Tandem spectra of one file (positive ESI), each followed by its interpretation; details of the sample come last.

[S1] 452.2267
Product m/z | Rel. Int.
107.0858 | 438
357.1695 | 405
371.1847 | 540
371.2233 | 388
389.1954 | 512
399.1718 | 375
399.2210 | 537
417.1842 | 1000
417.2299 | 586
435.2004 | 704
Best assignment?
Ion C23H34NO8+, likely [M+NH4]+ of C23H30O8; structure open. Estimated probability 0.97. It comes off at 7.7 min.
Peak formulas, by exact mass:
  m/z 107.0858 C8H11+
  m/z 357.1695 C21H25O5+ (loss of C2H9NO3)
  m/z 371.1847 C22H27O5+ (loss of CH7NO3)
  m/z 389.1954 C22H29O6+ (loss of CH5NO2)
  m/z 435.2004 C23H31O8+ (loss of NH3)

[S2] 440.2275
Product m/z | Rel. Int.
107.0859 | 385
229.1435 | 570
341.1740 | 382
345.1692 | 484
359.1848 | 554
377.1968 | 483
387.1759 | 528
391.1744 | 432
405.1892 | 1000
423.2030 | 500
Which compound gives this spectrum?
Ion C22H34NO8+, likely [M+NH4]+ of C22H30O8; structure open. Estimated probability 0.92. It comes off at 7.7 min.
Peak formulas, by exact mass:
  m/z 107.0859 C8H11+
  m/z 229.1435 C12H21O4+
  m/z 341.1740 C21H25O4+ (loss of CH9NO4)
  m/z 345.1692 C20H25O5+ (loss of C2H9NO3)
  m/z 359.1848 C21H27O5+ (loss of CH7NO3)
  m/z 377.1968 C21H29O6+ (loss of CH5NO2)
  m/z 391.1744 C21H27O7+ (loss of CH7NO)
  m/z 423.2030 C22H31O8+ (loss of NH3)

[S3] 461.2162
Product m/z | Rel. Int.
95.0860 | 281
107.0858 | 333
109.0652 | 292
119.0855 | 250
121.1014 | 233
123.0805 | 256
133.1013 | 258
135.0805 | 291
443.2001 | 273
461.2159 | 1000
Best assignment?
Best ion formula, uncertain: C25H33O8+. Estimated probability 0.84. It comes off at 7.8 min.
Peak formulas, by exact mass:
  m/z 95.0860 C7H11+
  m/z 107.0858 C8H11+
  m/z 109.0652 C7H9O+
  m/z 119.0855 C9H11+
  m/z 461.2159 C25H33O8+ precursor

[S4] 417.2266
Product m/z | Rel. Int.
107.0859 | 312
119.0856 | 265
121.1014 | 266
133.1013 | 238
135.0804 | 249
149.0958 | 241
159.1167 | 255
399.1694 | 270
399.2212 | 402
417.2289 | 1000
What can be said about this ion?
The ion is C24H33O6+. Estimated probability 1.00. It comes off at 8.2 min.
Peak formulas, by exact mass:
  m/z 107.0859 C8H11+
  m/z 119.0856 C9H11+
  m/z 149.0958 C10H13O+
  m/z 159.1167 C12H15+
  m/z 417.2289 C24H33O6+ precursor

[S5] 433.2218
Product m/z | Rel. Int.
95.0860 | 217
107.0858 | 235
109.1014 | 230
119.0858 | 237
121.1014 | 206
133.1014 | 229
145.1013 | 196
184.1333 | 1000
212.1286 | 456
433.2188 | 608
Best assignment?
Low-mass fragments fit 119.0858 C9H11+, 109.1014 C8H13+, 107.0858 C8H11+, 95.0860 C7H11+. It comes off at 8.9 min.

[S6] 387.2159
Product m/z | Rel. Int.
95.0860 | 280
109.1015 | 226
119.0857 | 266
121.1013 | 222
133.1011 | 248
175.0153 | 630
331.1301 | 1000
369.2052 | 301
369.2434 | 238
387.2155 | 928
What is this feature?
Best ion formula, uncertain: C23H31O5+. Estimated probability 0.80. It comes off at 9.6 min.
Peak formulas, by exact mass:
  m/z 95.0860 C7H11+
  m/z 109.1015 C8H13+
  m/z 119.0857 C9H11+
  m/z 369.2052 C23H29O4+ (loss of H2O)
  m/z 387.2155 C23H31O5+ precursor

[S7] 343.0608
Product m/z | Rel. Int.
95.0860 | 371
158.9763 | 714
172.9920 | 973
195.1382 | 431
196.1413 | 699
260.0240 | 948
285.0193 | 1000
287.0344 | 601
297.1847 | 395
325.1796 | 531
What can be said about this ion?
Best ion formula, uncertain: C15H17Cl2N2O3+. This ion alone may not settle the call. Estimated probability 0.54. It comes off at 9.7 min.
Peak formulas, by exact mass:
  m/z 95.0860 C7H11+
  m/z 158.9763 C7H5Cl2+
  m/z 172.9920 C8H7Cl2+
  m/z 260.0240 C11H12Cl2NO2+ (loss of C4H5NO)
  m/z 285.0193 C12H11Cl2N2O2+ (loss of C3H6O)
  m/z 287.0344 C12H13Cl2N2O2+ (loss of C3H4O)

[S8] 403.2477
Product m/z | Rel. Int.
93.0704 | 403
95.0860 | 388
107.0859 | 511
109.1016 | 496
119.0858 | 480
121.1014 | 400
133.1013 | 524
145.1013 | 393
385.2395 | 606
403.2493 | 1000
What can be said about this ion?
The ion is C24H35O5+. Estimated probability 0.99. It comes off at 9.8 min.
Peak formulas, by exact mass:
  m/z 93.0704 C7H9+
  m/z 95.0860 C7H11+
  m/z 107.0859 C8H11+
  m/z 109.1016 C8H13+
  m/z 119.0858 C9H11+
  m/z 403.2493 C24H35O5+ precursor

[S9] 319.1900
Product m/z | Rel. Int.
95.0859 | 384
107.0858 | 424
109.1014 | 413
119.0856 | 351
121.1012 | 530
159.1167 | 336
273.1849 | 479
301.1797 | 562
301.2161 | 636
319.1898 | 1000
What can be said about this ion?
The ion is C19H27O4+. Estimated probability 1.00. It comes off at 9.8 min.
Peak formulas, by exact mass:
  m/z 95.0859 C7H11+
  m/z 107.0858 C8H11+
  m/z 109.1014 C8H13+
  m/z 119.0856 C9H11+
  m/z 159.1167 C12H15+
  m/z 273.1849 C18H25O2+ (loss of CH2O2)
  m/z 301.1797 C19H25O3+ (loss of H2O)
  m/z 319.1898 C19H27O4+ precursor

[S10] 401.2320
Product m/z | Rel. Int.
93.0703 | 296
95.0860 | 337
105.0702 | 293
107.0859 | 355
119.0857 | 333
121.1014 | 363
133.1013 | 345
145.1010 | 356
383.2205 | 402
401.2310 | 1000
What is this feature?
The ion is C24H33O5+. A better scan would help confirm this. Estimated probability 0.97. It comes off at 9.9 min.
Peak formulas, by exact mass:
  m/z 93.0703 C7H9+
  m/z 95.0860 C7H11+
  m/z 105.0702 C8H9+
  m/z 107.0859 C8H11+
  m/z 119.0857 C9H11+
  m/z 401.2310 C24H33O5+ precursor

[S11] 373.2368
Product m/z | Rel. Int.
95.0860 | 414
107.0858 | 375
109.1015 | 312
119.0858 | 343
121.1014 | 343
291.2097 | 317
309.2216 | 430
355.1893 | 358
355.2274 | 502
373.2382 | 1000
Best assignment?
Ion C23H33O4+, likely [M+H]+ of C23H32O4; structure open. Estimated probability 0.84. It comes off at 9.9 min.
Peak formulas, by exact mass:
  m/z 95.0860 C7H11+
  m/z 107.0858 C8H11+
  m/z 109.1015 C8H13+
  m/z 119.0858 C9H11+
  m/z 309.2216 C22H29O+ (loss of CH2O2 + H2O)
  m/z 355.2274 C23H31O3+ (loss of H2O)
  m/z 373.2382 C23H33O4+ precursor
Candidates, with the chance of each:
  29% Prorenoate, CC12CCC(=O)C=C1C1CC1C1C2CCC2(C)C1CCC2(O)CCC(=O)O as [M+H]+
  7% Gitoxigenin, CC12CCC(O)CC1CCC1C2CCC2(C)C(C3=CC(=O)OC3)C(O)CC12O as [M+H-H2O]+
  4% Oleagenin, CC12CCC3C(CCC1C1=CC(=O)OC1)(CCC1CC(O)CCC13C)C2=O as [M+H]+
  4% CC12CCC(=O)CC1CCC1C2CCC2(C)C(C3=CC(=O)OC3)CCC12O as [M+H]+
  3% Neriantogenin, CC12CCC3C(CCC4CC(O)CCC43C)C1C(O)C=C2C1=CC(=O)OC1 as [M+H]+
  53% none of these

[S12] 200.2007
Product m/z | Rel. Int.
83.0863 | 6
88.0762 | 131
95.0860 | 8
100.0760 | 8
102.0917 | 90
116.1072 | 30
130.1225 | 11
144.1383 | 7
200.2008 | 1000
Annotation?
Likely Dodecanamide, CCCCCCCCCCCC(N)=O or a close isomer (C12H25NO, [M+H]+). Likely class: Fatty Acyls. Estimated probability 0.82. It comes off at 10.1 min.
Peak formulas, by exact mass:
  m/z 83.0863 C6H11+
  m/z 88.0762 C4H10NO+
  m/z 95.0860 C7H11+
  m/z 100.0760 C5H10NO+
  m/z 102.0917 C5H12NO+ (loss of C7H14)
  m/z 116.1072 C6H14NO+ (loss of C6H12)
  m/z 130.1225 C7H16NO+ (loss of C5H10)
  m/z 144.1383 C8H18NO+ (loss of C4H8)
  m/z 200.2008 C12H26NO+ precursor
Candidates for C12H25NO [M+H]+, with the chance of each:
  82% Dodecanamide, CCCCCCCCCCCC(N)=O
  18% none of these

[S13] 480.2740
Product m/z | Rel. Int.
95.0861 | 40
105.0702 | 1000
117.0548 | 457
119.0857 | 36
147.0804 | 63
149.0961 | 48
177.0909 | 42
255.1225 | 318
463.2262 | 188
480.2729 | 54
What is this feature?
Ion C29H38NO5+, likely [M+NH4]+ of C29H34O5; structure open. Likely class: Benzene and substituted derivatives. Estimated probability 0.86. It comes off at 10.7 min.
Peak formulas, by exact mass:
  m/z 95.0861 C7H11+
  m/z 105.0702 C8H9+
  m/z 117.0548 C5H9O3+
  m/z 147.0804 C10H11O+
  m/z 149.0961 C10H13O+
  m/z 177.0909 C11H13O2+
  m/z 255.1225 C13H19O5+
  m/z 480.2729 C29H38NO5+ precursor

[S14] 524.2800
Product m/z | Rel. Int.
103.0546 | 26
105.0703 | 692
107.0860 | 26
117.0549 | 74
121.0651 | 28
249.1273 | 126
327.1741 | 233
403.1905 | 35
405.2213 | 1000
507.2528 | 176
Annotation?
Low-mass fragments fit 117.0549 C5H9O3+, 105.0703 C8H9+. Formula candidates: C34H38NO4+, score 0.33. It comes off at 10.8 min.

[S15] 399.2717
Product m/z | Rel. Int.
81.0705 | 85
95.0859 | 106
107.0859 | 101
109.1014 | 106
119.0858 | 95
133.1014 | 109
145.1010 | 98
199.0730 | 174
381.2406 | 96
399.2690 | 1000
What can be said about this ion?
Low-mass fragments fit 119.0858 C9H11+, 109.1014 C8H13+, 107.0859 C8H11+, 95.0859 C7H11+. It comes off at 10.8 min.

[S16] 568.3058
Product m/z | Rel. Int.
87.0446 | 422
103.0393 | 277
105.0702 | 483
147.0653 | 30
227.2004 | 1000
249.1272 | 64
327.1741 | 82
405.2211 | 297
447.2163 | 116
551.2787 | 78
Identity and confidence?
Formula candidates: C36H42NO5+, score 0.59. Under C36H42NO5+: peaks explained: 551.2787 C36H39O5+, 447.2163 C28H31O5+, 405.2211 C30H29O+, 327.1741 C24H23O+, 249.1272 C18H17O+, 227.2004 C14H27O2+, 105.0702 C8H9+, 103.0393 C4H7O3+, 87.0446 C4H7O2+. It comes off at 10.8 min.

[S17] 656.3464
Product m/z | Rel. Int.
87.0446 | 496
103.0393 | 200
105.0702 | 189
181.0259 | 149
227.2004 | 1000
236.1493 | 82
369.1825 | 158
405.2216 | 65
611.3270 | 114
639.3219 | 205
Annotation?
Precursor loses NH3 to 639.3219, CH3NO to 611.3270. Low-mass fragments fit 105.0702 C8H9+, 103.0393 C4H7O3+, 87.0446 C4H7O2+. It comes off at 10.8 min.

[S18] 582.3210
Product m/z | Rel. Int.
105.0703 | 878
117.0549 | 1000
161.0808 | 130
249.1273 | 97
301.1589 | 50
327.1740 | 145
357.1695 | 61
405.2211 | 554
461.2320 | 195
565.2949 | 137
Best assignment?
Precursor loses NH3 to 565.2949. Formula candidates: C37H44NO5+, score 0.81; C29H48N3O7S+, score 0.18. Under C37H44NO5+: assigned ions: 565.2949 C37H41O5+, 461.2320 C29H33O5+, 405.2211 C30H29O+, 357.1695 C21H25O5+, 327.1740 C24H23O+, 301.1589 C22H21O+, 249.1273 C18H17O+, 161.0808 C7H13O4+, 117.0549 C5H9O3+, 105.0703 C8H9+. It comes off at 11.0 min.

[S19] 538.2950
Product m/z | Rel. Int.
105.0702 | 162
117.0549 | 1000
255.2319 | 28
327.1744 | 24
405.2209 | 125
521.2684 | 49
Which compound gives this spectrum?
Formula candidates: C35H40NO4+, score 0.82. Under C35H40NO4+: peaks explained: 521.2684 C35H37O4+, 405.2209 C30H29O+, 117.0549 C5H9O3+, 105.0702 C8H9+. It comes off at 11.1 min.

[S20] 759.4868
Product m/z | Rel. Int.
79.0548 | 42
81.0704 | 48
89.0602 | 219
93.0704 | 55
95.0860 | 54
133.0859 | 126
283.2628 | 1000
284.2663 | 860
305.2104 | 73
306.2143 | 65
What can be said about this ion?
Low-mass fragments fit 95.0860 C7H11+, 93.0704 C7H9+, 89.0602 C4H9O2+. Possible markers: 89.0602 (polyethylene glycol unit). It comes off at 11.3 min.

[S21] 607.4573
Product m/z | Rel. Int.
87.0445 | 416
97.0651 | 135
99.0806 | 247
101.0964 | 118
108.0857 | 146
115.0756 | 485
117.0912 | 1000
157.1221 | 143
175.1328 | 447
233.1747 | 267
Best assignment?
Low-mass fragments fit 157.1221 C9H17O2+, 117.0912 C6H13O2+, 115.0756 C6H11O2+, 101.0964 C6H13O+, 99.0806 C6H11O+, 97.0651 C6H9O+, 87.0445 C4H7O2+. Formula candidates: C36H63O7+, score 0.32. It comes off at 11.4 min.

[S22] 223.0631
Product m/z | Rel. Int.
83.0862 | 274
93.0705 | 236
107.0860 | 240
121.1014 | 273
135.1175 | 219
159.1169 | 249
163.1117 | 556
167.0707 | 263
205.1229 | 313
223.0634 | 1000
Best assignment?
Low-mass fragments fit 107.0860 C8H11+, 93.0705 C7H9+. It comes off at 11.6 min.

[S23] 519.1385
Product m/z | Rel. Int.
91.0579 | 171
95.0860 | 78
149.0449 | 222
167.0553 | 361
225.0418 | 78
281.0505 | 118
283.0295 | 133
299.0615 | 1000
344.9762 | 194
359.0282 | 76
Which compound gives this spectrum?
Low-mass fragments fit 149.0449 C5H9O5+, 95.0860 C7H11+. It comes off at 11.7 min.

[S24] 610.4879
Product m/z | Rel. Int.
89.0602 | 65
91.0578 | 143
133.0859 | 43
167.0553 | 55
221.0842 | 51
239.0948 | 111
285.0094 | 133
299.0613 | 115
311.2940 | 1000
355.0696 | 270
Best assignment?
Tentatively CCCCCCCCCCCCCCCCCC(=O)OCCOCCOCCOCCOCCOCCOCCO or a related isomer (C32H64O9, [M+NH4]+). Estimated probability 0.52. It comes off at 11.8 min.
Peak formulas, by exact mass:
  m/z 167.0553 C5H11O6+
  m/z 311.2940 C20H39O2+
Candidates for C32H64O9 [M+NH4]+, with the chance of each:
  52% CCCCCCCCCCCCCCCCCC(=O)OCCOCCOCCOCCOCCOCCOCCO
  48% none of these

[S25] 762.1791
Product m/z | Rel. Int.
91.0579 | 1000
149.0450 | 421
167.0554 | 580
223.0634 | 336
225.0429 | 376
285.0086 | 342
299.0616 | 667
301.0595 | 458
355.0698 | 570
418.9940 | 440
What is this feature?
Likely siloxane background ion. Estimated probability 0.95. It comes off at 11.9 min.

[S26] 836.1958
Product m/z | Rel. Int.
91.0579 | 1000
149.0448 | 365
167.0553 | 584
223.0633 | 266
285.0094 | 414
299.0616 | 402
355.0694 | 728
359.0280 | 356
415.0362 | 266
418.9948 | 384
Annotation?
Likely siloxane background ion. Estimated probability 0.95. It comes off at 12.4 min.

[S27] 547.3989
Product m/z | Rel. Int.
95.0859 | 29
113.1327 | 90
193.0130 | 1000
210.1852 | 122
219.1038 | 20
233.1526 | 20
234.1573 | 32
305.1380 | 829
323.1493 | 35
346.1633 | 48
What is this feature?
Ion C33H55O6+, likely [M+H]+ of C33H54O6; structure open. Likely class: Benzene and substituted derivatives. Estimated probability 0.98. It comes off at 12.6 min.
Peak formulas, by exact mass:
  m/z 113.1327 C8H17+
  m/z 193.0130 C9H5O5+
  m/z 305.1380 C17H21O5+
Candidates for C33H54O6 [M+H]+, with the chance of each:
  30% Tris(2-ethylhexyl)trimellitate, CCCCC(CC)COC(=O)c1ccc(C(=O)OCC(CC)CCCC)c(C(=O)OCC(CC)CCCC)c1
  15% trioctyl benzene-1,2,4-tricarboxylate, CCCCCCCCOC(=O)c1ccc(C(=O)OCCCCCCCC)c(C(=O)OCCCCCCCC)c1
  14% tris(6-methylheptyl) benzene-1,2,4-tricarboxylate, CC(C)CCCCCOC(=O)c1ccc(C(=O)OCCCCCC(C)C)c(C(=O)OCCCCCC(C)C)c1
  41% none of these

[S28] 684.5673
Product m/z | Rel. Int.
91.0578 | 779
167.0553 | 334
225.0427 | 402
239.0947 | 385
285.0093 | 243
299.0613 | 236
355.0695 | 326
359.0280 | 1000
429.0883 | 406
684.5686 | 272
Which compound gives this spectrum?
Likely siloxane background ion. Estimated probability 0.95. It comes off at 12.8 min.

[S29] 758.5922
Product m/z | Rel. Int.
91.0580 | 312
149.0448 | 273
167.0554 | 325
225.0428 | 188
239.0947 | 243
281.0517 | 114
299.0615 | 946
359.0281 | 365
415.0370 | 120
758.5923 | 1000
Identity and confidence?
Low-mass fragments fit 149.0448 C5H9O5+. It comes off at 12.9 min.

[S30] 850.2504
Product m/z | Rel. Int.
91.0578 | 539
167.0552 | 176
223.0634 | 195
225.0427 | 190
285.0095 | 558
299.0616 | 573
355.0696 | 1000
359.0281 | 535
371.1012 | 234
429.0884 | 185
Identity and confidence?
Likely siloxane background ion. Estimated probability 0.95. It comes off at 13.0 min.

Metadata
Source given for the study: environmental samples
Mass spectrometer: Q Exactive
Preparation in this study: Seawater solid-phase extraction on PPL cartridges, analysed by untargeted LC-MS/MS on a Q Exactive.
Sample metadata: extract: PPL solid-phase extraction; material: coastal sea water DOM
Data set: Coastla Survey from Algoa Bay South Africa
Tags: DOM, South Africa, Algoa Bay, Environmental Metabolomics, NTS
